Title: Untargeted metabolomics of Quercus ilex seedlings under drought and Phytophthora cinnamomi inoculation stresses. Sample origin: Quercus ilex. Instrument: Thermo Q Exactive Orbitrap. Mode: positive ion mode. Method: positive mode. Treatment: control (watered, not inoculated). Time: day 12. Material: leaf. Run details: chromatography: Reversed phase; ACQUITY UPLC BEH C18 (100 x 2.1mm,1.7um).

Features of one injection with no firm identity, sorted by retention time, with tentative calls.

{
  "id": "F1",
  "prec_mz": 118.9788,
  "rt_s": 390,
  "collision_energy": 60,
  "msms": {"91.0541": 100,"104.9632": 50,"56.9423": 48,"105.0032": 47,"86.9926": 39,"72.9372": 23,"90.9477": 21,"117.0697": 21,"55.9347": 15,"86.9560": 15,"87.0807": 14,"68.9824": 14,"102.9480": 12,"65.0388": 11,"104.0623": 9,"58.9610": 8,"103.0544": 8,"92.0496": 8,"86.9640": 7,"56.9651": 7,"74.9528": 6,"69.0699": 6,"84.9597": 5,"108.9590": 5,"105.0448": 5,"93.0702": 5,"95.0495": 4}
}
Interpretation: Likely inorganic or metal-containing ion.

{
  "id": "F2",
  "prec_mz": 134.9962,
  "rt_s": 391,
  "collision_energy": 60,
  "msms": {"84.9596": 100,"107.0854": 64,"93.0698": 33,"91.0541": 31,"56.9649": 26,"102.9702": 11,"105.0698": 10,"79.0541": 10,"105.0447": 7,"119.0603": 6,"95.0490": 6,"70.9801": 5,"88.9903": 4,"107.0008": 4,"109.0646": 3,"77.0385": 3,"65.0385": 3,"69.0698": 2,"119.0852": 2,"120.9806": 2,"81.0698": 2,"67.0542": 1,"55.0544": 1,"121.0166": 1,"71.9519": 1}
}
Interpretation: Likely inorganic or metal-containing ion. The spectrum may be mixed.

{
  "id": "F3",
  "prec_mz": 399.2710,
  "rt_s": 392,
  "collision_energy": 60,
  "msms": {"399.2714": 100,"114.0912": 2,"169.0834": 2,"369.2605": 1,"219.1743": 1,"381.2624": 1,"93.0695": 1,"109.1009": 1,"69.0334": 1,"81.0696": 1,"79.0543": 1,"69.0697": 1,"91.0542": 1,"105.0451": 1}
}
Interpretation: Best ion formula, uncertain: C20H40NaO6+. This scan alone may not settle the call.
Peak assignments: 69.0334 = C4H5O+ | 69.0697 = C5H9+ | 79.0543 = C6H7+ | 81.0696 = C6H9+ | 91.0542 = C7H7+ | 93.0695 = C7H9+ | 109.1009 = C8H13+ | 169.0834 = C7H14NaO3+ | 219.1743 = C15H23O+ | 369.2605 = C19H38NaO5+ loss of CH2O | 399.2714 = precursor

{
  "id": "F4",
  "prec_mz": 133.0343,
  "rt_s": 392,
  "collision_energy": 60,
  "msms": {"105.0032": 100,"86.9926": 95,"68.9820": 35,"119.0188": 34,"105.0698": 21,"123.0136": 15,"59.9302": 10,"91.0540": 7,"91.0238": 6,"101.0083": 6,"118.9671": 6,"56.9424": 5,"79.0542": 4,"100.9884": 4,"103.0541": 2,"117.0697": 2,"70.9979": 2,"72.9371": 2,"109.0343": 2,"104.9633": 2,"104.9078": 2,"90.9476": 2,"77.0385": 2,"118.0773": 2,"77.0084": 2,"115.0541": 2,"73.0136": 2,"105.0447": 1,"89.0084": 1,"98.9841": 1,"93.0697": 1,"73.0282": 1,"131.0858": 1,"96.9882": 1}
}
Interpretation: Reads as magnesium adduct ion (MgC3H9O4+).

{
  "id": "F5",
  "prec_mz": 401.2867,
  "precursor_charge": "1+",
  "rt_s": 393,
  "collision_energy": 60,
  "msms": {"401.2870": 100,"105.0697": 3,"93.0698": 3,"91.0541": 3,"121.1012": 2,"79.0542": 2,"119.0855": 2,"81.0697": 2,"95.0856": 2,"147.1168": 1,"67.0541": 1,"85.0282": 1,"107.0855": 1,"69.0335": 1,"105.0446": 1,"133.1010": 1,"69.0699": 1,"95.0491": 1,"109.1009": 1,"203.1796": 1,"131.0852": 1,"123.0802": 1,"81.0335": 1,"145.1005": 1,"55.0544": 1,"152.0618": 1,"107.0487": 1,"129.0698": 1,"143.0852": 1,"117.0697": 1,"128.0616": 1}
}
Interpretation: Tentatively isoleucylleucylarginine, CCC(C)C(N)C(=O)NC(CC(C)C)C(=O)NC(CCCN=C(N)N)C(=O)O or a related isomer (C18H36N6O4, [M+H]+). The call may need more than this one scan.
Peak assignments: 55.0544 = C4H7+ | 67.0541 = C5H7+ | 69.0335 = C4H5O+ | 69.0699 = C5H9+ | 79.0542 = C6H7+ | 81.0335 = C5H5O+ | 81.0697 = C6H9+ | 85.0282 = C4H5O2+ | 91.0541 = C7H7+ | 93.0698 = C7H9+ | 95.0491 = C6H7O+ | 95.0856 = C7H11+ | 105.0446 = C6H5N2+ | 105.0697 = C8H9+ | 107.0487 = C7H7O+ | 107.0855 = C8H11+ | 109.1009 = C8H13+ | 117.0697 = C9H9+ | 119.0855 = C9H11+ | 121.1012 = C9H13+ | 123.0802 = C8H11O+ | 128.0616 = C10H8+• | 129.0698 = C10H9+ | 131.0852 = C10H11+ | 133.1010 = C10H13+ | 143.0852 = C11H11+ | 145.1005 = C11H13+ | 147.1168 = C11H15+ | 152.0618 = C12H8+• | 401.2870 = precursor

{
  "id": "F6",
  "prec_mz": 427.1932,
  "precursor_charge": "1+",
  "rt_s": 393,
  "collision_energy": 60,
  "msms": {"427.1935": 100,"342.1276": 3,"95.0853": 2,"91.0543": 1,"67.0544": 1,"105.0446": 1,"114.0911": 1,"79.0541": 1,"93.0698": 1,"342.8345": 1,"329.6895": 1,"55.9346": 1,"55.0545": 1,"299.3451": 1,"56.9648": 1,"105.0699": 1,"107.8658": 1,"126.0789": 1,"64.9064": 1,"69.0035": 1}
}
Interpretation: Small ions: 114.0911 C6H12NO+, 105.0699 C8H9+, 105.0446 C6H5N2+, 95.0853 C7H11+, 93.0698 C7H9+, 91.0543 C7H7+, 79.0541 C6H7+, 67.0544 C5H7+, 55.0545 C4H7+. Candidate ion formulas, none certain: C17H27N6O7+ (score 0.23, explains 63%). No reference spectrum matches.

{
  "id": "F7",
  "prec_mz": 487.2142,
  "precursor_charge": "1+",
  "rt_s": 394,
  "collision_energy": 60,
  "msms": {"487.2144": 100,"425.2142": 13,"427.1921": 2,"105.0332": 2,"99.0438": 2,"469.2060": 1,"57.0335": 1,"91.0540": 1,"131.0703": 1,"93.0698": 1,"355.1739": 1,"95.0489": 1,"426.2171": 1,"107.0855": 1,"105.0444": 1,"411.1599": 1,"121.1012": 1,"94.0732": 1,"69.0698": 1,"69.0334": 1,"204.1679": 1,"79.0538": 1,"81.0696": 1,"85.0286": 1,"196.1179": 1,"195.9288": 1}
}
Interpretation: Best ion formula, uncertain: C21H36NaO11+.
Peak assignments: 57.0335 = C3H5O+ | 69.0334 = C4H5O+ | 69.0698 = C5H9+ | 79.0538 = C6H7+ | 81.0696 = C6H9+ | 85.0286 = C4H5O2+ | 91.0540 = C7H7+ | 93.0698 = C7H9+ | 95.0489 = C6H7O+ | 99.0438 = C5H7O2+ | 105.0332 = C7H5O+ | 107.0855 = C8H11+ | 121.1012 = C9H13+ | 131.0703 = C6H11O3+ | 355.1739 = C18H27O7+ | 425.2142 = C20H34NaO8+ loss of CH2O3 | 487.2144 = precursor

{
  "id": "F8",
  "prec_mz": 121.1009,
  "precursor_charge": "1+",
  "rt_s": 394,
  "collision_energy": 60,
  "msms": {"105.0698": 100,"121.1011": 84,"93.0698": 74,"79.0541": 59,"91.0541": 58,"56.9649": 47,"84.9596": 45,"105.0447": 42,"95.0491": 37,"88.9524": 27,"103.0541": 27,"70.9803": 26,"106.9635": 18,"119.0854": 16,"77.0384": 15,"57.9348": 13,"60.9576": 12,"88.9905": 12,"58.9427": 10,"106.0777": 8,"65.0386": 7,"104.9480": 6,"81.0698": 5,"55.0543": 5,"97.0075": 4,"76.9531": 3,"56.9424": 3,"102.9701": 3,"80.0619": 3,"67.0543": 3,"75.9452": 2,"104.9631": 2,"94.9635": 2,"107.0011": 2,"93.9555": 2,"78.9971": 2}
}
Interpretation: The ion is C9H13+. This scan alone may not settle the call.

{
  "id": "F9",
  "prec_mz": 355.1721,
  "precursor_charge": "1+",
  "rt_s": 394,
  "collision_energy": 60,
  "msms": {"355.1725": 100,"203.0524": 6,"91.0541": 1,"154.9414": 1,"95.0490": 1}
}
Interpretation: C16H28NaO7+; most likely C16H28O7 as [M+Na]+. No structure assigned.
Peak assignments: 91.0541 = C7H7+ | 95.0490 = C6H7O+ | 203.0524 = C6H12NaO6+ | 355.1725 = precursor
Chance of each structure for C16H28O7 [M+Na]+: CC1(C)C2CC(OC3OC(CO)C(O)C(O)C3O)C1(C)CC2O 9% | CC(C)C1(OC2OC(CO)C(O)C(O)C2O)CC=C(CO)CC1 5% | CC1(C)C2CC(O)C1(C)CC2OC1OC(CO)C(O)C(O)C1O 4% | something else 82%

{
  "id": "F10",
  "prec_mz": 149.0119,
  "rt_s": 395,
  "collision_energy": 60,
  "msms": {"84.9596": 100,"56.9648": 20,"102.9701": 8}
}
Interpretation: Reads as calcium adduct ion (CaC3H9O4+).

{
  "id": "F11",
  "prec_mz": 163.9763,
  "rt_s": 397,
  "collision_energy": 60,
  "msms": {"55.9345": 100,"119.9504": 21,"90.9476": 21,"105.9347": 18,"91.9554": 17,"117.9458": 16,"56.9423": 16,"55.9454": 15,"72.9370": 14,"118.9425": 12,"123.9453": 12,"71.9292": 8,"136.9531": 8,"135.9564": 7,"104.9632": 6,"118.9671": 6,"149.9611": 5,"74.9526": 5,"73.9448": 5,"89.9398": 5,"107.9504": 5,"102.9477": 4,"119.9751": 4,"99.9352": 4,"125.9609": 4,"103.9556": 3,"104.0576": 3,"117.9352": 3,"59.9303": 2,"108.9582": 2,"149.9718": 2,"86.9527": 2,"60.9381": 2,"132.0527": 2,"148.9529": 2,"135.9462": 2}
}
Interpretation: Likely inorganic or metal-containing ion.

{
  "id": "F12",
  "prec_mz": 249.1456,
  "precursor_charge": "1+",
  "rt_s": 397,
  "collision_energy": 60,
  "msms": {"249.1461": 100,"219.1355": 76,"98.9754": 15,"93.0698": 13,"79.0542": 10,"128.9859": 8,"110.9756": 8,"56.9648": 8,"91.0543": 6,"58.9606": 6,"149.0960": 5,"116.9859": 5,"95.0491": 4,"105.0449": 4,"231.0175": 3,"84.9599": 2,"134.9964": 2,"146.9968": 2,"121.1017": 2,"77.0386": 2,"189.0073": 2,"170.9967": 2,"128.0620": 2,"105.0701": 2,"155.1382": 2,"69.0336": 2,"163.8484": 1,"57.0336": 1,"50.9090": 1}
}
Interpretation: C13H22NaO3+; most likely C13H22O3 as [M+Na]+. No structure assigned. This ion alone may not settle the call.
Peak assignments: 79.0542 = C6H7+ | 91.0543 = C7H7+ | 93.0698 = C7H9+ | 95.0491 = C6H7O+ | 149.0960 = C10H13O+ | 219.1355 = C12H20NaO2+ loss of CH2O | 249.1461 = precursor

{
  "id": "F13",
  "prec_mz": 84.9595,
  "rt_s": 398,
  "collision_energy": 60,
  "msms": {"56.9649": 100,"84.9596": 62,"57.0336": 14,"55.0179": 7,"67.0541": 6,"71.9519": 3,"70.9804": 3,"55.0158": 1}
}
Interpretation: Likely inorganic or metal-containing ion.

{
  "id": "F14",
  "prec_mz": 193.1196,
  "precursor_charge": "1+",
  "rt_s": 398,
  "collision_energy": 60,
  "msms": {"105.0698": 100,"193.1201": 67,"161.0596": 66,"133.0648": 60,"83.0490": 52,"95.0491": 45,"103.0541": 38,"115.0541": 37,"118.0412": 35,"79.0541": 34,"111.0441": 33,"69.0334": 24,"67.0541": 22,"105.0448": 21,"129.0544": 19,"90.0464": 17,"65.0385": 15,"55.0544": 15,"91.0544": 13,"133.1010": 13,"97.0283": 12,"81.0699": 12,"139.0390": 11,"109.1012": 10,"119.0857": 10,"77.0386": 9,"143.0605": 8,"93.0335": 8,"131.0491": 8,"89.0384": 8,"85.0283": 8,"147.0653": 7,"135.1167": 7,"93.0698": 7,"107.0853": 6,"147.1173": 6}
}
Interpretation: C10H18NaO2+; most likely C10H18O2 as [M+Na]+. No structure assigned. The spectrum may be mixed.
Peak assignments: 55.0544 = C4H7+ | 65.0385 = C5H5+ | 67.0541 = C5H7+ | 69.0334 = C4H5O+ | 77.0386 = C6H5+ | 79.0541 = C6H7+ | 81.0699 = C6H9+ | 83.0490 = C5H7O+ | 85.0283 = C4H5O2+ | 91.0544 = C7H7+ | 93.0698 = C7H9+ | 95.0491 = C6H7O+ loss of C4H11NaO | 105.0698 = C8H9+ loss of C2H9NaO2 | 107.0853 = C8H11+ loss of C2H7NaO2 | 109.1012 = C8H13+ loss of C2H5NaO2 | 119.0857 = C9H11+ loss of CH7NaO2 | 133.1010 = C10H13+ loss of H5NaO2 | 135.1167 = C10H15+ loss of H3NaO2 | 193.1201 = precursor
Chance of each structure for C10H18O2 [M+Na]+: Sobrerol, CC1=CCC(C(C)(C)O)CC1O 41% | 2-exo-hydroxy-1,8-cineole, CC1(C)OC2(C)CCC1CC2O 7% | 1,7,7-trimethylbicyclo[2.2.1]heptane-2,3-diol, CC1(C)C2CCC1(C)C(O)C2O 4% | 2-[(1S)-4-(hydroxymethyl)cyclohex-3-en-1-yl]propan-2-ol, CC(C)(O)C1CC=C(CO)CC1 3% | CC1(C)C2CC(O)C(C)(O)C1C2 3% | something else 42%

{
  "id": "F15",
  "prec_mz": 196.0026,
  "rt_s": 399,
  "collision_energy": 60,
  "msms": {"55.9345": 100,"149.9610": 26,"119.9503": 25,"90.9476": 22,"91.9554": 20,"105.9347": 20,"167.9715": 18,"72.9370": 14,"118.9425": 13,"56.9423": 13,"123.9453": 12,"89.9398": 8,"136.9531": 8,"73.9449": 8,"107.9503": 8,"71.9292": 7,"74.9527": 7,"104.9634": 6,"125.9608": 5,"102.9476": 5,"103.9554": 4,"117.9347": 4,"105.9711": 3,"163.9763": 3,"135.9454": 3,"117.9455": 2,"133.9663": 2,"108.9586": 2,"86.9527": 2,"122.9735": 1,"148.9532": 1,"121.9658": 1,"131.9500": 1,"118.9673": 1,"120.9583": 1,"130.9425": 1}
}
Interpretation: Likely inorganic or metal-containing ion.

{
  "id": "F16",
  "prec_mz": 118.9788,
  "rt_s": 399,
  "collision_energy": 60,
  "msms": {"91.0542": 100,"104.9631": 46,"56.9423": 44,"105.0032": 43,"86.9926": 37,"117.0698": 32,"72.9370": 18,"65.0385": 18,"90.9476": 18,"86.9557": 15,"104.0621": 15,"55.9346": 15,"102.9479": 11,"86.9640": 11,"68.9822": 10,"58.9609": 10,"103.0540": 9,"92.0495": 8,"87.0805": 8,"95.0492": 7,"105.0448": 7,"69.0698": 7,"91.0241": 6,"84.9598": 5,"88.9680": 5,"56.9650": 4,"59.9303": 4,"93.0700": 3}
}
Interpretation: Likely inorganic or metal-containing ion.
